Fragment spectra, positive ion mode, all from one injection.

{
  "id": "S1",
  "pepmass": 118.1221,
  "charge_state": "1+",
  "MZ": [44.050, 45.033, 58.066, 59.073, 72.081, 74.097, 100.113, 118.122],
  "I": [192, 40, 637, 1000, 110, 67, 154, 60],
  "assignment": ["C2H6N+", "C2H5O+", "C3H8N+", "", "C4H10N+", "C4H12N+", "C6H14N+", "precursor"]
}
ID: [M+H]+ of C6H15NO, probably N,N-Diethylethanolamine, CCN(CC)CCO.
Structure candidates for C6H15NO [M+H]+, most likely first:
  0.80 N,N-Diethylethanolamine, CCN(CC)CCO
  0.20 not listed

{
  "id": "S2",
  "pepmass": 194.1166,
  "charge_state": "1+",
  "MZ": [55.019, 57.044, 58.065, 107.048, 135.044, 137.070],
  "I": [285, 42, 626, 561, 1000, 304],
  "assignment": ["C3H3O+", "", "C3H8N+", "C7H7O+", "C8H7O2+", ""]
}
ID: [M]+ of C11H16NO2; best candidate, uncertain: (4-carboxyphenyl)methyl-trimethylazanium, C[N+](C)(C)Cc1ccc(C(=O)O)cc1.
Structure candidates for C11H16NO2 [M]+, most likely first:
  0.55 (4-carboxyphenyl)methyl-trimethylazanium, C[N+](C)(C)Cc1ccc(C(=O)O)cc1
  0.06 (3-carboxyphenyl)methyl-trimethylazanium, C[N+](C)(C)Cc1cccc(C(=O)O)c1
  0.39 not listed

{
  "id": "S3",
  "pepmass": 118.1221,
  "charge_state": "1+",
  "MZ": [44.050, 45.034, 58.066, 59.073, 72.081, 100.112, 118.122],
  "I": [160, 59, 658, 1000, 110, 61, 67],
  "assignment": ["C2H6N+", "C2H5O+", "C3H8N+", "", "C4H10N+", "C6H14N+", "precursor"]
}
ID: [M+H]+ of C6H15NO, probably N,N-Diethylethanolamine, CCN(CC)CCO. Class: Organonitrogen compounds.
Structure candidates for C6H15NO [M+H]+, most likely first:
  0.80 N,N-Diethylethanolamine, CCN(CC)CCO
  0.20 not listed

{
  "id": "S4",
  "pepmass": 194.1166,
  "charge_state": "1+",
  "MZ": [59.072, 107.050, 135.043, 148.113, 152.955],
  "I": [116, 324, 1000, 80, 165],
  "assignment": ["", "C7H7O+", "C8H7O2+", "C10H14N+", ""]
}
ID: [M+H]+ of C11H15NO2; best candidate, uncertain: 2-phenyl-2-(trimethylazaniumyl)acetate, C[N+](C)(C)C(C(=O)[O-])c1ccccc1. Class: Carboxylic acids and derivatives.
Structure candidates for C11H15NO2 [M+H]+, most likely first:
  0.63 2-phenyl-2-(trimethylazaniumyl)acetate, C[N+](C)(C)C(C(=O)[O-])c1ccccc1
  0.04 2-phenyl-2-(propylamino)acetic acid, CCCNC(C(=O)O)c1ccccc1
  0.33 not listed

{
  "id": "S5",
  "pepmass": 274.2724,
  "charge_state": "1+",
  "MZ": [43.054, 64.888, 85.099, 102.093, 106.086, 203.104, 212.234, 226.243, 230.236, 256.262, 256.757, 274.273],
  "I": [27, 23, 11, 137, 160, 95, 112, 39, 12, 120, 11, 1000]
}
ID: Tentatively Lauryldiethanolamine, CCCCCCCCCCCCN(CCO)CCO or a related isomer (C16H35NO2, [M+H]+).

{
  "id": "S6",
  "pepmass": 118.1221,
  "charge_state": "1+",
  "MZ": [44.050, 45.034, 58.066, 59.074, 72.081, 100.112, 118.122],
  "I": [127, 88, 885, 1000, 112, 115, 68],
  "assignment": ["C2H6N+", "C2H5O+", "C3H8N+", "", "C4H10N+", "C6H14N+", "precursor"]
}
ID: [M+H]+ of C6H15NO, probably N,N-Diethylethanolamine, CCN(CC)CCO.
Structure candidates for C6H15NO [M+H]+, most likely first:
  0.80 N,N-Diethylethanolamine, CCN(CC)CCO
  0.20 not listed

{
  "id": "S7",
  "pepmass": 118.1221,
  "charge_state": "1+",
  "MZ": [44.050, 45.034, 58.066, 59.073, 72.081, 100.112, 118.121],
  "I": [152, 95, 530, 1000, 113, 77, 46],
  "assignment": ["C2H6N+", "C2H5O+", "C3H8N+", "", "C4H10N+", "C6H14N+", "precursor"]
}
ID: [M+H]+ of C6H15NO, probably N,N-Diethylethanolamine, CCN(CC)CCO.
Structure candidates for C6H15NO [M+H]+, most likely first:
  0.80 N,N-Diethylethanolamine, CCN(CC)CCO
  0.20 not listed

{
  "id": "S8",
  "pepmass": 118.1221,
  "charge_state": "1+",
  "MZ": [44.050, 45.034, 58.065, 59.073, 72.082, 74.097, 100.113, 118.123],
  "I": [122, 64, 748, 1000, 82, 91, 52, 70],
  "assignment": ["C2H6N+", "C2H5O+", "C3H8N+", "", "C4H10N+", "C4H12N+", "C6H14N+", "precursor"]
}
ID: [M+H]+ of C6H15NO, probably N,N-Diethylethanolamine, CCN(CC)CCO.
Structure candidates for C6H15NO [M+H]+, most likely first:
  0.80 N,N-Diethylethanolamine, CCN(CC)CCO
  0.20 not listed

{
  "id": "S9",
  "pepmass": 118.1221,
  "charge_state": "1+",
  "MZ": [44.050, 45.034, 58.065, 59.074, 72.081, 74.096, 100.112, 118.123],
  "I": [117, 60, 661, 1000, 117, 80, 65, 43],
  "assignment": ["C2H6N+", "C2H5O+", "C3H8N+", "", "C4H10N+", "C4H12N+", "C6H14N+", "precursor"]
}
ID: [M+H]+ of C6H15NO, probably N,N-Diethylethanolamine, CCN(CC)CCO.
Structure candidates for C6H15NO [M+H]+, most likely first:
  0.80 N,N-Diethylethanolamine, CCN(CC)CCO
  0.20 not listed

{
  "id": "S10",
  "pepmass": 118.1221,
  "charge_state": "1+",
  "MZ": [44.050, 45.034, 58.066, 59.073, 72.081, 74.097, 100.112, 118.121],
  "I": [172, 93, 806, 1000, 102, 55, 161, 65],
  "assignment": ["C2H6N+", "C2H5O+", "C3H8N+", "", "C4H10N+", "C4H12N+", "C6H14N+", ""]
}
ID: [M+H]+ of C6H15NO, probably N,N-Diethylethanolamine, CCN(CC)CCO.
Structure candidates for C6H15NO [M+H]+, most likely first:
  0.85 N,N-Diethylethanolamine, CCN(CC)CCO
  0.15 not listed

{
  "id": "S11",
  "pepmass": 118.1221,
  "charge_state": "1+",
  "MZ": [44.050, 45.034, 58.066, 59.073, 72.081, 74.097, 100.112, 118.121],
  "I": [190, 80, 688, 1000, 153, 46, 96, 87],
  "assignment": ["C2H6N+", "C2H5O+", "C3H8N+", "", "C4H10N+", "C4H12N+", "C6H14N+", "precursor"]
}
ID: [M+H]+ of C6H15NO, probably N,N-Diethylethanolamine, CCN(CC)CCO.
Structure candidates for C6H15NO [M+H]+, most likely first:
  0.80 N,N-Diethylethanolamine, CCN(CC)CCO
  0.20 not listed

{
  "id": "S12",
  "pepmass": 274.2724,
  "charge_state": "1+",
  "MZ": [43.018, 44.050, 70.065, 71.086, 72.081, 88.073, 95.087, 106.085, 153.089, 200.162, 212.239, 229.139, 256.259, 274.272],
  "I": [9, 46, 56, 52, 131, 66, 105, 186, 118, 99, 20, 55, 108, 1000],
  "assignment": ["C2H3O+", "C2H6N+", "C4H8N+", "C5H11+", "C4H10N+", "", "C7H11+", "C4H12NO2+", "", "", "C14H30N+", "", "", "precursor"]
}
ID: C16H36NO2+; most likely C16H35NO2 as [M+H]+. No structure assigned.
Structure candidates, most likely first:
  0.29 Lauryldiethanolamine, CCCCCCCCCCCCN(CCO)CCO as [M+H]+
  0.07 Palmitic acid, CCCCCCCCCCCCCCCC(=O)O as [M+NH4]+
  0.64 not listed

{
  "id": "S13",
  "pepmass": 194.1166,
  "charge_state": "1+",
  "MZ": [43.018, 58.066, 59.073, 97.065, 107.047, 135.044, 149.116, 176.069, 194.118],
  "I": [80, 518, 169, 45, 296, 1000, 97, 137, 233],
  "assignment": ["C2H3O+", "C3H8N+", "", "C6H9O+", "", "C8H7O2+", "", "", "precursor"]
}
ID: [M]+ of C11H16NO2; best candidate, uncertain: (4-carboxyphenyl)methyl-trimethylazanium, C[N+](C)(C)Cc1ccc(C(=O)O)cc1.
Structure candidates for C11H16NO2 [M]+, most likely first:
  0.55 (4-carboxyphenyl)methyl-trimethylazanium, C[N+](C)(C)Cc1ccc(C(=O)O)cc1
  0.06 (3-carboxyphenyl)methyl-trimethylazanium, C[N+](C)(C)Cc1cccc(C(=O)O)c1
  0.39 not listed

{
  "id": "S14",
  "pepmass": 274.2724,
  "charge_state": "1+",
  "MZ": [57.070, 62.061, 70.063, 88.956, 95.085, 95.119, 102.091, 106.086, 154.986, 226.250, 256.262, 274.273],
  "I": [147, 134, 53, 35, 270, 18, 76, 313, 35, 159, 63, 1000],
  "assignment": ["C4H9+", "C2H8NO+", "", "", "C7H11+", "", "C5H12NO+", "C4H12NO2+", "", "C15H32N+", "C16H34NO+", "precursor"]
}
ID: [M+H]+ of C16H35NO2; probably Lauryldiethanolamine, CCCCCCCCCCCCN(CCO)CCO or a near isomer.
Structure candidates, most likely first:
  0.89 Lauryldiethanolamine, CCCCCCCCCCCCN(CCO)CCO as [M+H]+
  0.05 Palmitic acid, CCCCCCCCCCCCCCCC(=O)O as [M+NH4]+
  0.06 not listed

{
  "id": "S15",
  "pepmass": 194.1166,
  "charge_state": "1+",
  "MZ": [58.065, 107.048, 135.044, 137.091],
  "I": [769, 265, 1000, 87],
  "assignment": ["C3H8N+", "C7H7O+", "C8H7O2+", ""]
}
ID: [M]+ of C11H16NO2; best candidate, uncertain: (4-carboxyphenyl)methyl-trimethylazanium, C[N+](C)(C)Cc1ccc(C(=O)O)cc1.
Structure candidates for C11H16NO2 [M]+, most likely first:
  0.57 (4-carboxyphenyl)methyl-trimethylazanium, C[N+](C)(C)Cc1ccc(C(=O)O)cc1
  0.06 (3-carboxyphenyl)methyl-trimethylazanium, C[N+](C)(C)Cc1cccc(C(=O)O)c1
  0.37 not listed

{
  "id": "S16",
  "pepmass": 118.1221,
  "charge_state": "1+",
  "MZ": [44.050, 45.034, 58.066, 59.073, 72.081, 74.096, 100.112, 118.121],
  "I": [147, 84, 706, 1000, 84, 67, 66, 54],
  "assignment": ["C2H6N+", "C2H5O+", "C3H8N+", "", "C4H10N+", "C4H12N+", "C6H14N+", "precursor"]
}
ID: [M+H]+ of C6H15NO, probably N,N-Diethylethanolamine, CCN(CC)CCO.
Structure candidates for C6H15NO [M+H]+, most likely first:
  0.80 N,N-Diethylethanolamine, CCN(CC)CCO
  0.20 not listed

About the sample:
Species: Homo sapiens
Acquired on: 6545 Q-TOF LC/MS
Project: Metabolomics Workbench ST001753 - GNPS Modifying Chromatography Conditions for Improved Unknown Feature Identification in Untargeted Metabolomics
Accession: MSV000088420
